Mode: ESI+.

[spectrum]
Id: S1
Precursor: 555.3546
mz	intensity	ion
211.1308	179
236.1500	43
239.1619	39
240.1630	45
296.1772	99
313.1006	51
339.0912	45
341.1129	38
357.1887	253
358.1806	73
385.2247	213	C20H33O7+
386.2095	60
409.2898	470	C22H42NaO5+
410.2932	97
412.2228	52
423.2171	42
553.3229	46
555.3482	999	precursor
-> Ion C28H52NaO9+, likely [M+Na]+ of C28H52O9; structure open. A better scan would help confirm this. Estimated probability 0.79. Retention time: 342 s.
Chance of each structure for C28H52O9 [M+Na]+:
- CCCCCCCCCC(CC(=O)O)OC(=O)CC(CCCCCCC)OC1OC(C)C(O)C(O)C1O 0.30
- CCCCCCCCCC(CC(=O)OC(CCCCCCC)CC(=O)O)OC1OC(C)C(O)C(O)C1O 0.10
- none of these 0.60

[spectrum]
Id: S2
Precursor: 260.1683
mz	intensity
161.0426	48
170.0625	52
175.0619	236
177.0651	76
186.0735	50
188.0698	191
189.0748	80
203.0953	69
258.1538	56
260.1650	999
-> Likely calcium adduct ion: CaC15H26N+. A better scan would help confirm this. Estimated probability 0.64. Retention time: 370 s.

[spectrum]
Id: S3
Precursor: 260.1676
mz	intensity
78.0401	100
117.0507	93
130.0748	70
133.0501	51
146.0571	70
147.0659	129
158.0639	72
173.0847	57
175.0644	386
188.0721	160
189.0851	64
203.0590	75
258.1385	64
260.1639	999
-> Ion formula probably C16H22NO2+. A better scan would help confirm this. Retention time: 338 s.

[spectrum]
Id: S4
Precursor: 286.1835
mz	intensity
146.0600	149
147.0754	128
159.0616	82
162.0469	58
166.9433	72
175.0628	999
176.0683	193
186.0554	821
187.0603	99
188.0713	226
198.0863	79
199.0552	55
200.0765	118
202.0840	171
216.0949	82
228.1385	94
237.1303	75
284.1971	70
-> Likely calcium adduct ion: CaC15H29NNa+. Estimated probability 0.79. Retention time: 359 s.

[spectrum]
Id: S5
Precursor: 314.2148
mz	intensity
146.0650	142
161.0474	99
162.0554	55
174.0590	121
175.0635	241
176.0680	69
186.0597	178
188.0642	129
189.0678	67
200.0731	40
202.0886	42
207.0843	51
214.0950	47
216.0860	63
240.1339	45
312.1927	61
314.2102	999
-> Ion formula probably C20H28NO2+. A better scan would help confirm this. Retention time: 334 s.

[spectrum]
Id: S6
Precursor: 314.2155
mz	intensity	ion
134.0594	74	C8H8NO+
146.0606	195	C9H8NO+
159.0704	91
175.0636	689
176.0662	98
186.0606	166
188.0699	327	C11H10NO2+
189.0786	139
198.0947	96
200.0961	70
201.0695	74
202.0886	70	C12H12NO2+
215.0941	84
280.1022	82
283.2578	98
296.3315	115
312.2168	94
314.2153	999
-> Ion C20H28NO2+, likely [M+H]+ of C20H27NO2; structure open. A better scan would help confirm this. Estimated probability 0.77. Retention time: 324 s.
Chance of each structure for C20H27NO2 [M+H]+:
- 1-hydroxy-2-[(Z)-undec-4-enyl]quinolin-4-one, CCCCCCC=CCCCc1cc(=O)c2ccccc2n1O 0.25
- 1-methoxy-3-methyl-2-[(E)-non-2-enyl]quinolin-4-one, CCCCCCC=CCc1c(C)c(=O)c2ccccc2n1OC 0.05
- 2-((Z)-undec-4'-enyl)-4-hydroxyquinoline N-oxide, CCCCCCC=CCCCc1cc(O)c2ccccc2[n+]1[O-] 0.04
- none of these 0.66

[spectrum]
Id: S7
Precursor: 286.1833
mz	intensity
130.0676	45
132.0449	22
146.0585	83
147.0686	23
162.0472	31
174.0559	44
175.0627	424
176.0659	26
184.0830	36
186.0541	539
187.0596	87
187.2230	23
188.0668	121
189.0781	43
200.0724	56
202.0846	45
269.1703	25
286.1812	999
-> Likely calcium adduct ion: CaC15H29NNa+. Estimated probability 0.79. Retention time: 325 s.

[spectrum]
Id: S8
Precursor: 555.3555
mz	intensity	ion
173.1349	48
198.0944	63
211.1301	466	C10H20NaO3+
212.1277	59
239.1630	180
245.0275	65
271.1815	59
292.1981	48
313.0962	79
347.0480	45
357.1884	477
358.1914	156
385.2207	341
409.2921	504	C22H42NaO5+
410.2925	94
529.3658	46
553.3139	46
555.3492	999	precursor
-> [M+Na]+ of C28H52O9; a weak lead is CCCCCCCCCC(CC(=O)O)OC(=O)CC(CCCCCCC)OC1OC(C)C(O)C(O)C1O or something close to it. Likely class: Fatty Acyls. Estimated probability 0.51. Retention time: 351 s.
Chance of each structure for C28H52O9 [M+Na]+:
- CCCCCCCCCC(CC(=O)O)OC(=O)CC(CCCCCCC)OC1OC(C)C(O)C(O)C1O 0.41
- CCCCCCCCCC(CC(=O)OC(CCCCCCC)CC(=O)O)OC1OC(C)C(O)C(O)C1O 0.14
- none of these 0.45

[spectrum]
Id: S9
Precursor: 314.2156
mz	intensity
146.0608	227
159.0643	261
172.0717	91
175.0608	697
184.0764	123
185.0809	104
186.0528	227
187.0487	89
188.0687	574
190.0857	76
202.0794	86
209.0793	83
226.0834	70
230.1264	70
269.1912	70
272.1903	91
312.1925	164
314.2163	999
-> Likely calcium adduct ion: CaC17H33NNa+. Estimated probability 0.69. Retention time: 326 s.

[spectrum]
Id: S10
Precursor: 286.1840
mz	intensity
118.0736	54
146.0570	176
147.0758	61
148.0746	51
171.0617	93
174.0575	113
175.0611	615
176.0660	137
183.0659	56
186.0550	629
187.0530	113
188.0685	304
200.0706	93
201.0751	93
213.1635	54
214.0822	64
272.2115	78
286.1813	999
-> Likely calcium adduct ion: CaC15H29NNa+. Estimated probability 0.79. Retention time: 382 s.

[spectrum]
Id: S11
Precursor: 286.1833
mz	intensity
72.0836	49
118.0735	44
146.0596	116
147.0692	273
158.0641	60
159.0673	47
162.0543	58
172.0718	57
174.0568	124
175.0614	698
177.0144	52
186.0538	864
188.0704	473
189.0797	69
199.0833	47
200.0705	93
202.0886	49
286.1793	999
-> Likely calcium adduct ion: CaC15H29NNa+. Estimated probability 0.79. Retention time: 336 s.

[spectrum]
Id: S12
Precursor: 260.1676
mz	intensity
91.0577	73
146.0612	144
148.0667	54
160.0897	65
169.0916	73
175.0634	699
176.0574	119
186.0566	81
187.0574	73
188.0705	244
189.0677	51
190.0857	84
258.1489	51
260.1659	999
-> Likely calcium adduct ion: CaC15H26N+. Estimated probability 0.72. Retention time: 347 s.

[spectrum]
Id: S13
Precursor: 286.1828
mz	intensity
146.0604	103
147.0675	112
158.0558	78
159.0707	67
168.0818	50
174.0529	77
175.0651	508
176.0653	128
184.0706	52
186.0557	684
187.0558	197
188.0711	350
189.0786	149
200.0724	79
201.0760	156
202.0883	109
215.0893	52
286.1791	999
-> Likely calcium adduct ion: CaC15H29NNa+. Estimated probability 0.79. Retention time: 327 s.

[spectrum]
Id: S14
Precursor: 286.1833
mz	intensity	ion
94.0623	102
146.0592	200	C9H8NO+
147.0727	122
159.0640	143
160.0578	88
162.0719	129
172.0804	160
174.0508	238
175.0612	999
176.0663	302
184.0766	146	C12H10NO+
185.0813	92
186.0570	853	C11H8NO2+
188.0680	561
200.0724	425	C12H10NO2+ (loss of C6H14)
201.0730	116
212.1008	112
224.0759	126
-> Ion C18H24NO2+, likely [M+H]+ of C18H23NO2; structure open. A better scan would help confirm this. Estimated probability 0.72. Retention time: 372 s.
Chance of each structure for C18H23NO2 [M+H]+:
- 1-hydroxy-2-(non-1-en-1-yl)quinolin-4-one, CCCCCCCC=Cc1cc(=O)c2ccccc2n1O 0.23
- CCCCCCCC=Cc1[nH]c2ccccc2c(=O)c1O (in silico) 0.08
- none of these 0.69

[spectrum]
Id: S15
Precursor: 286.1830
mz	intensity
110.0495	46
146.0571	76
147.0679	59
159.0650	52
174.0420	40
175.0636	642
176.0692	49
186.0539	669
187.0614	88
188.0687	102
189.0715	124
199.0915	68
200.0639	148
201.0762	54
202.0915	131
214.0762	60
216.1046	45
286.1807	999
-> Likely calcium adduct ion: CaC15H29NNa+. Estimated probability 0.79. Retention time: 340 s.

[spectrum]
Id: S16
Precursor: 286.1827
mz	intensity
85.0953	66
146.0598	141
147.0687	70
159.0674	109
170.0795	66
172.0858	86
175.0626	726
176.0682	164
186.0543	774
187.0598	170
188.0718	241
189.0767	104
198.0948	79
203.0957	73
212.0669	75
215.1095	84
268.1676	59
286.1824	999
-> Likely calcium adduct ion: CaC15H29NNa+. Estimated probability 0.79. Retention time: 378 s.

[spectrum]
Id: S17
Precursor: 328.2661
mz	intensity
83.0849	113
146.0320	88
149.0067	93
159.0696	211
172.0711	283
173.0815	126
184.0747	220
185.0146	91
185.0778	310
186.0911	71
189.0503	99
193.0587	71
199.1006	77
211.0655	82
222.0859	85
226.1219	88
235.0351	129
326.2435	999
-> Ion formula probably C22H34NO+. A better scan would help confirm this. Some main peaks are unassigned, so the spectrum may be mixed. Retention time: 337 s.

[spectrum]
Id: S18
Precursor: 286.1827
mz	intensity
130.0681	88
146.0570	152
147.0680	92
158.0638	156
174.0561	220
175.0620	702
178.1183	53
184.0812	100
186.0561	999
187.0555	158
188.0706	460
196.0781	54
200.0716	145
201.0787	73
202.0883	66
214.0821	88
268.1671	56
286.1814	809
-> Likely calcium adduct ion: CaC15H29NNa+. Estimated probability 0.79. Retention time: 361 s.

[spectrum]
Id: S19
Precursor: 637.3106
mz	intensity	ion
147.1214	100
161.1241	60
166.0969	62
227.0338	81
239.0449	77
260.9940	68
337.0241	457
338.0316	56
355.0249	54
393.0821	341	C15H23O8P2+
394.0925	54
469.1158	143	C21H27O8P2+
525.1808	381	C25H35O8P2+
526.1854	127
581.2432	999	C29H43O8P2+ (loss of C4H8)
582.2451	280
583.2520	88	C29H45O8P2+ (loss of C4H6)
637.3097	303	precursor
-> Ion formula probably C33H51O8P2+. Estimated probability 0.58. Retention time: 374 s.
Chance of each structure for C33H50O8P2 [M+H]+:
- CC(C)(C)c1ccc(OP2(=O)OCC3(CO2)COP(=O)(Oc2ccc(C(C)(C)C)cc2C(C)(C)C)OC3)c(C(C)(C)C)c1 0.47
- none of these 0.53

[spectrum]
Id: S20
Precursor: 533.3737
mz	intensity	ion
83.0873	43	C6H11+
97.0649	65	C6H9O+
107.0859	63	C8H11+
111.0815	132	C7H11O+
122.1032	56
125.0933	61
135.1177	150	C10H15+
153.1285	669	C10H17O+
154.1318	125
163.1471	519	C12H19+
164.1471	70
171.1374	385	C10H19O2+
181.1580	999	C12H21O+
182.1653	87
199.1673	298	C12H23O2+
231.0747	44
243.1454	52
260.1905	58
-> Ion C28H53O9+, likely [M+H]+ of C28H52O9; structure open. Likely class: Fatty Acyls. Estimated probability 0.98. Retention time: 351 s.
Chance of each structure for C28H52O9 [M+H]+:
- CCCCCCCCCC(CC(=O)O)OC(=O)CC(CCCCCCC)OC1OC(C)C(O)C(O)C1O 0.30
- CCCCCCCCCC(CC(=O)OC(CCCCCCC)CC(=O)O)OC1OC(C)C(O)C(O)C1O 0.25
- none of these 0.45

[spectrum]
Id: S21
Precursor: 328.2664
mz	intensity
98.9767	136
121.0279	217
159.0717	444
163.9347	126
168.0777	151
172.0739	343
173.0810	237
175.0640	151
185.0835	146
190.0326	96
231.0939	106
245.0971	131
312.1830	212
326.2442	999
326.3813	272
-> Ion formula probably C22H34NO+. A better scan would help confirm this. Retention time: 345 s.

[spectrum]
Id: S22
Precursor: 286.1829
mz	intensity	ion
119.0728	44
146.0563	108
147.0661	112
162.0553	51	C9H8NO2+
163.0630	54
172.0716	47
175.0648	268
176.0718	45	C10H10NO2+
186.0562	617	C11H8NO2+
188.0695	348	C11H10NO2+ (loss of C7H14)
189.0764	117
198.0945	54
200.0753	75
201.0778	50
202.0864	59	C12H12NO2+ (loss of C6H12)
231.1815	51
237.1111	74
286.1804	999	precursor
-> Ion formula probably C18H24NO2+. Estimated probability 0.55. Retention time: 349 s.
Chance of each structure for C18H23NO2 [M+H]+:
- 1-hydroxy-2-(non-1-en-1-yl)quinolin-4-one, CCCCCCCC=Cc1cc(=O)c2ccccc2n1O 0.32
- none of these 0.68

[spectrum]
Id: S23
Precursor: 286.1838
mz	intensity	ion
117.0575	74
132.0448	72	C8H6NO+
146.0567	126
147.0688	312
159.0707	88
174.0526	146
175.0623	505
178.0673	92
183.0689	72
186.0559	997	C11H8NO2+
188.0689	182	C11H10NO2+ (loss of C7H14)
189.0705	79
199.0914	88
200.0757	159
202.0945	99
215.1218	72
256.1760	72
286.1813	999	precursor
-> Ion C18H24NO2+, likely [M+H]+ of C18H23NO2; structure open. A better scan would help confirm this. Estimated probability 0.71. Retention time: 369 s.

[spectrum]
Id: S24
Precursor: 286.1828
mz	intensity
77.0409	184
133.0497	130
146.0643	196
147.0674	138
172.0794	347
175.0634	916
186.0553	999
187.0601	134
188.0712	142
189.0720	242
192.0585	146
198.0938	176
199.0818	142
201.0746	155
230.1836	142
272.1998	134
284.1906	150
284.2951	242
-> Ion formula probably C18H24NO2+. Retention time: 389 s.

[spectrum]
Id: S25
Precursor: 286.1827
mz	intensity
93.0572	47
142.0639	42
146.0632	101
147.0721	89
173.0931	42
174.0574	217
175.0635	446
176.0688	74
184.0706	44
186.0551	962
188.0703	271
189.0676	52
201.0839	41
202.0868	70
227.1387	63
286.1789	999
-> Likely calcium adduct ion: CaC17H28N+. Estimated probability 0.81. Retention time: 338 s.

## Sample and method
Organism or sample type: Pseudomonas aeruginosa
Mass spectrometer: microTOF LC
Study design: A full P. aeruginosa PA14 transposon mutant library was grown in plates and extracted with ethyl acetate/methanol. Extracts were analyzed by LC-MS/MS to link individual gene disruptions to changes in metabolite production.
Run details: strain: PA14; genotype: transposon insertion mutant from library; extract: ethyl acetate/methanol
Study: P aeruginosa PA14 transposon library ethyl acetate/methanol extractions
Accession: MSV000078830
